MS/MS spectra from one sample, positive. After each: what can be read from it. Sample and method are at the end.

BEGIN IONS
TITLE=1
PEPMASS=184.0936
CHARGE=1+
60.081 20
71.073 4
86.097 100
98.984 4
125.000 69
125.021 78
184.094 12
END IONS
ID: Best ion formula, uncertain: C7H15NNaO3+. This spectrum alone may not be enough to confirm it. (p = 0.55). RT 0.2 min.
Candidates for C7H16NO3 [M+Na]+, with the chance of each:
- Carnitine, C[N+](C)(C)CC(O)CC(=O)O 0.25
- other 0.75
Fragment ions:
- 60.081 C3H10N+
- 86.097 C5H12N+
- 125.021 C4H6NaO3+
- 184.094 C7H15NNaO3+ precursor

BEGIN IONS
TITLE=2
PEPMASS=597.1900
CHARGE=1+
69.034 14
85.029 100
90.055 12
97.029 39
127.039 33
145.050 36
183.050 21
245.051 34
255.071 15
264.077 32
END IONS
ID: Small ions: 127.039 C6H7O3+, 97.029 C5H5O2+, 90.055 C3H8NO2+, 85.029 C4H5O2+, 69.034 C4H5O+. Ranked ion formulas (unconfirmed): C30H33N2O9S+ 0.18. RT 0.3 min.

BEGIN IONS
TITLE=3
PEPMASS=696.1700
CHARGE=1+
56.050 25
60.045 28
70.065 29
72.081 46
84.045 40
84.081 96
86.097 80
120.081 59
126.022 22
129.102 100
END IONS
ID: Small ions: 129.102 C6H13N2O+, 120.081 C8H10N+, 86.097 C5H12N+, 84.081 C5H10N+, 84.045 C4H6NO+, 72.081 C4H10N+, 70.065 C4H8N+, 60.045 C2H6NO+, 56.050 C3H6N+. RT 3.9 min.

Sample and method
Organism or sample type: Mus musculus
Instrument: Q Exactive
Study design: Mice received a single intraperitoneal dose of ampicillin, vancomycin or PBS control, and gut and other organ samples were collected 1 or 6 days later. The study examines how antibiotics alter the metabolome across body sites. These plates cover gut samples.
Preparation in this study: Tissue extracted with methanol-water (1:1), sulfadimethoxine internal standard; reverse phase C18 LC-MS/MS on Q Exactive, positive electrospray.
Sample metadata: extract: methanol-water (1:1); method: reverse phase C18, positive ESI, Q Exactive; material: liver
Dataset: ABX 3D Mouse Plates 1-16
Keywords: 3DMouse
